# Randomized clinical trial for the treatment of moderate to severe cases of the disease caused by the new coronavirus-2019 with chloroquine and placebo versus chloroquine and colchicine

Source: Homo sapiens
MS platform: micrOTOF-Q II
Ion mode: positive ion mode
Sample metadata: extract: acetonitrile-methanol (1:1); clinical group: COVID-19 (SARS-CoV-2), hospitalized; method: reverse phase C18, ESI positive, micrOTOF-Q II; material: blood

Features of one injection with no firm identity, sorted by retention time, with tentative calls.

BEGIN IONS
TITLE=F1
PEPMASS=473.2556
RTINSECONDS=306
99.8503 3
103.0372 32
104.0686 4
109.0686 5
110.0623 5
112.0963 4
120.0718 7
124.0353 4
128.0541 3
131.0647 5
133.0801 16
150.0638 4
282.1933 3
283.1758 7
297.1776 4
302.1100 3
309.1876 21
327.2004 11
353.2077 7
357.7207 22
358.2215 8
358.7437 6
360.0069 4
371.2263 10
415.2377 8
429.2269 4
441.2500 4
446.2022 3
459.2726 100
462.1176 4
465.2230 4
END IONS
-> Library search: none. No confident formula. Neutral losses: C6H10O4 to 327.2004. By mass alone: 103.0372 C4H7O3+.

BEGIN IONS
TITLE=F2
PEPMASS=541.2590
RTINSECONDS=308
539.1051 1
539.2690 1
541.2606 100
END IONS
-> The ion is C22H46KO12+. This ion alone may not settle the call.

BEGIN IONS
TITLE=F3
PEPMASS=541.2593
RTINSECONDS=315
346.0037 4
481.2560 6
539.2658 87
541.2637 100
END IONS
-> Tentative composition C22H46KO12+. This ion alone may not settle the call.

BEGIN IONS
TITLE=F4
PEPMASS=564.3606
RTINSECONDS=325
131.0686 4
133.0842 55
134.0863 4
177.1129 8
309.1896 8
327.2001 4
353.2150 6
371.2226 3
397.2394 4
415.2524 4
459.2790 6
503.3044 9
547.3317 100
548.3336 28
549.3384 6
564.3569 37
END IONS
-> [M+NH4]+ of C24H50O13, probably dodecaethylene glycol, OCCOCCOCCOCCOCCOCCOCCOCCOCCOCCOCCOCCO. Likely class: Organooxygen compounds.
Peak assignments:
  564.3569 precursor
  547.3317 C24H51O13+
  503.3044 C22H47O12+ (*OCCOCCOCCOCCOCCOCCOCCOCCOCCOCCOCCO)
  459.2790 C20H43O11+ (*OCCOCCOCCOCCOCCOCCOCCOCCOCCOCCO)
  309.1896 C14H29O7+ (*CCOCCOCCOCCOCCOCCOCCO)
  177.1129 C8H17O4+ (*CCOCCOCCOCCO)
  133.0842 C6H13O3+ (*CCOCCOCCO)
Structure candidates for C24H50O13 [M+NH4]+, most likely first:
  dodecaethylene glycol, OCCOCCOCCOCCOCCOCCOCCOCCOCCOCCOCCOCCO, p=0.81
  none of these, p=0.19

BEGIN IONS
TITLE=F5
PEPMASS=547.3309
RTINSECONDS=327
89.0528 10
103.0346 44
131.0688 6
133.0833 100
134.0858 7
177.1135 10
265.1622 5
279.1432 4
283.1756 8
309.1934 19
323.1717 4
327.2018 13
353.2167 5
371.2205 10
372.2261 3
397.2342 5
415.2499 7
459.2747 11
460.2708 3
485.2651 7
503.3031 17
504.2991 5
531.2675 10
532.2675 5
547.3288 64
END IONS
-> The ion is C24H51O13+. Much of the strong signal is not assigned to this ion.

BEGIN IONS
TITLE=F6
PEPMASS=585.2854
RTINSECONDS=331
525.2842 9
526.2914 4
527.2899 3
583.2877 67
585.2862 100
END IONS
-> The ion is C24H50KO13+. This ion alone may not settle the call.

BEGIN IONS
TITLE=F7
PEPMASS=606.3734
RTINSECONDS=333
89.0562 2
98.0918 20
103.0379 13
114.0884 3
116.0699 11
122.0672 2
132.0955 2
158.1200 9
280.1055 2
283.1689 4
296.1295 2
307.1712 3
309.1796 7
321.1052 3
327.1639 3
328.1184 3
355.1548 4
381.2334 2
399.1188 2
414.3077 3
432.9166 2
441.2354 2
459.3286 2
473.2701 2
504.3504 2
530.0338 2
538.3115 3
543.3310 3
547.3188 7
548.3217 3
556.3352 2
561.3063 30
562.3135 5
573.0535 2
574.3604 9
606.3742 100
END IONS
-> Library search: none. No confident formula. By mass alone: 116.0699 C5H10NO2+, 103.0379 C4H7O3+.

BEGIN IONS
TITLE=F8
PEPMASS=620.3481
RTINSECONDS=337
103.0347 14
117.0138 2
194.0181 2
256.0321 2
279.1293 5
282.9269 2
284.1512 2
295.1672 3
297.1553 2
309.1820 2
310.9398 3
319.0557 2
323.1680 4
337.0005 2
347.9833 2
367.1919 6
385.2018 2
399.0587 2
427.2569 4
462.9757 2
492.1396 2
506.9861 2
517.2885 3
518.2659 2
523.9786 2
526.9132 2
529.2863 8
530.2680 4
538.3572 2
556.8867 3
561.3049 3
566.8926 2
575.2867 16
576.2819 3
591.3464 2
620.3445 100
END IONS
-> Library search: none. No confident formula. Neutral losses: C2H7N to 575.2867, C3H9NO2 to 529.2863.

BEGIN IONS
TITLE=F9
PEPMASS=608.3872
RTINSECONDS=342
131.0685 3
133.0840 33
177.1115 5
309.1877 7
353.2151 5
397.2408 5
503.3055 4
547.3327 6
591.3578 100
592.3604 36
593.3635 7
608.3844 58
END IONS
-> [M+NH4]+ of C26H54O14, probably HO-PEG13-OH, OCCOCCOCCOCCOCCOCCOCCOCCOCCOCCOCCOCCOCCO.
Peak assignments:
  608.3844 precursor
  591.3578 C26H55O14+
  547.3327 C24H51O13+ (*OCCOCCOCCOCCOCCOCCOCCOCCOCCOCCOCCOCCO)
  503.3055 C22H47O12+ (*OCCOCCOCCOCCOCCOCCOCCOCCOCCOCCOCCO)
  309.1877 C14H29O7+ (*CCOCCOCCOCCOCCOCCOCCO)
  177.1115 C8H17O4+ (*CCOCCOCCOCCO)
  133.0840 C6H13O3+ (*CCOCCOCCO)
Structure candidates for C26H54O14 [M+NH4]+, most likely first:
  HO-PEG13-OH, OCCOCCOCCOCCOCCOCCOCCOCCOCCOCCOCCOCCOCCO, p=0.75
  none of these, p=0.25

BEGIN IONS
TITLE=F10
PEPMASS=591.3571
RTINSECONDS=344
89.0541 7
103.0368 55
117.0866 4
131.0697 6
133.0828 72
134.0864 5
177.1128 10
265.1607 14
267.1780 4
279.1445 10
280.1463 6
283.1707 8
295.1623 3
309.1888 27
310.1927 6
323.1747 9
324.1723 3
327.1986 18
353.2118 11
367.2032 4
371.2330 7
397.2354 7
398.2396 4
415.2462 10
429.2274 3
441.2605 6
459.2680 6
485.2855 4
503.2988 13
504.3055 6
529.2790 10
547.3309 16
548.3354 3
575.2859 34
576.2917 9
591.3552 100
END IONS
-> Tentative composition C26H55O14+.

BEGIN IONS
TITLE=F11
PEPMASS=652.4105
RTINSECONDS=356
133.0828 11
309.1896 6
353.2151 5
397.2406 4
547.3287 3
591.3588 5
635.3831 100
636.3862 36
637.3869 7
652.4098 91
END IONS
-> [M+NH4]+ of C28H58O15, probably HO-PEG14-OH, OCCOCCOCCOCCOCCOCCOCCOCCOCCOCCOCCOCCOCCOCCO. Likely class: Organooxygen compounds.
Peak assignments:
  652.4098 precursor
  635.3831 C28H59O15+
  591.3588 C26H55O14+ (*OCCOCCOCCOCCOCCOCCOCCOCCOCCOCCOCCOCCOCCO)
  353.2151 C16H33O8+ (*CCOCCOCCOCCOCCOCCOCCOCCO)
  309.1896 C14H29O7+ (*CCOCCOCCOCCOCCOCCOCCO)
Structure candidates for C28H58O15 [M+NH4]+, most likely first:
  HO-PEG14-OH, OCCOCCOCCOCCOCCOCCOCCOCCOCCOCCOCCOCCOCCOCCO, p=0.79
  none of these, p=0.21

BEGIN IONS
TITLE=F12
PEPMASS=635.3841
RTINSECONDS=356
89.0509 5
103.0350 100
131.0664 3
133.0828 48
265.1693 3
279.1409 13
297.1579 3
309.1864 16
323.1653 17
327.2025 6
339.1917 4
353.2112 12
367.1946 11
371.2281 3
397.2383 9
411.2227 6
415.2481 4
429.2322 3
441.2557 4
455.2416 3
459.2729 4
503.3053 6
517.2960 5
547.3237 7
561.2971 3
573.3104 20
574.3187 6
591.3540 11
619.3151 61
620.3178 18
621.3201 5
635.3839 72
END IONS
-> The ion is C28H59O15+. This ion alone may not settle the call. Much of the strong signal is not assigned to this ion.

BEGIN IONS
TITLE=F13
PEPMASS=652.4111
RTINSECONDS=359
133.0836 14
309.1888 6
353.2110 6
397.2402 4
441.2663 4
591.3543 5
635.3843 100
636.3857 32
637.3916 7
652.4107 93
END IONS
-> [M+NH4]+ of C28H58O15, probably HO-PEG14-OH, OCCOCCOCCOCCOCCOCCOCCOCCOCCOCCOCCOCCOCCOCCO. Likely class: Organooxygen compounds.
Peak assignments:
  652.4107 precursor
  635.3843 C28H59O15+
  591.3543 C26H55O14+ (*OCCOCCOCCOCCOCCOCCOCCOCCOCCOCCOCCOCCOCCO)
  353.2110 C23H29O3+
  309.1888 C14H29O7+ (*CCOCCOCCOCCOCCOCCOCCO)
Structure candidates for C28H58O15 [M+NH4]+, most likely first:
  HO-PEG14-OH, OCCOCCOCCOCCOCCOCCOCCOCCOCCOCCOCCOCCOCCOCCO, p=0.79
  none of these, p=0.21

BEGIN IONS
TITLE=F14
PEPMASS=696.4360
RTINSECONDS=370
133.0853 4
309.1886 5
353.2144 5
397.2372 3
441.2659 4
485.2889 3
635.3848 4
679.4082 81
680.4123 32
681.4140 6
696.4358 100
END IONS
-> [M+NH4]+ of C30H62O16; best candidate, uncertain: HO-PEG15-OH, OCCOCCOCCOCCOCCOCCOCCOCCOCCOCCOCCOCCOCCOCCOCCO.
Peak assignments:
  696.4358 precursor
  679.4082 C30H63O16+
  635.3848 C28H59O15+
  353.2144 C16H33O8+
  309.1886 C14H29O7+
  133.0853 C6H13O3+
Structure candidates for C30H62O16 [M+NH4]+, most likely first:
  HO-PEG15-OH, OCCOCCOCCOCCOCCOCCOCCOCCOCCOCCOCCOCCOCCOCCOCCO, p=0.57
  none of these, p=0.43

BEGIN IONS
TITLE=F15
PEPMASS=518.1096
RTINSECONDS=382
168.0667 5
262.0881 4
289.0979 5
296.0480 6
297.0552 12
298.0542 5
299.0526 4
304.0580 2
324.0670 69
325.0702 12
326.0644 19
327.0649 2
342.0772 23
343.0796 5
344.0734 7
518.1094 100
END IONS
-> [M+H]+ of C24H21ClFN3O7; a weak lead is 1-hydroxymidazolam beta-glucuronide, O=C(O)C1OC(OCc2ncc3n2-c2ccc(Cl)cc2C(c2ccccc2F)=NC3)C(O)C(O)C1O or something close to it. Likely class: Benzodiazepines.
Peak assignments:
  518.1094 precursor
  298.0542 C16H10ClFN3+
  262.0881 C14H13FNO3+
Structure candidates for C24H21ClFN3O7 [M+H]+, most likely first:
  1-hydroxymidazolam beta-glucuronide, O=C(O)C1OC(OCc2ncc3n2-c2ccc(Cl)cc2C(c2ccccc2F)=NC3)C(O)C(O)C1O, p=0.66
  4-hydroxymidazolam beta-glucuronide, Cc1ncc2n1-c1ccc(Cl)cc1C(c1ccccc1F)=NC2OC1OC(C(=O)O)C(O)C(O)C1O, p=0.05
  none of these, p=0.29

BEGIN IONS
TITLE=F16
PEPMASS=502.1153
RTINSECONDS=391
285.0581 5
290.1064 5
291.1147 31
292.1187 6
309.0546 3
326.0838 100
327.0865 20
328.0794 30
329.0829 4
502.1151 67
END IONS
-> [M+H]+ of C24H21ClFN3O6; best candidate, uncertain: Cc1n2c(c[n+]1C1OC(C(=O)[O-])C(O)C(O)C1O)CN=C(c1ccccc1F)c1cc(Cl)ccc1-2. Likely class: Benzodiazepines.
Peak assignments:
  502.1151 precursor
  328.0794 C17H14NO6+
  326.0838 C18H14ClFN3+
  285.0581 C16H11ClFN2+
Structure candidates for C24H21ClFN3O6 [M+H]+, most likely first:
  Cc1n2c(c[n+]1C1OC(C(=O)[O-])C(O)C(O)C1O)CN=C(c1ccccc1F)c1cc(Cl)ccc1-2, p=0.68
  none of these, p=0.32
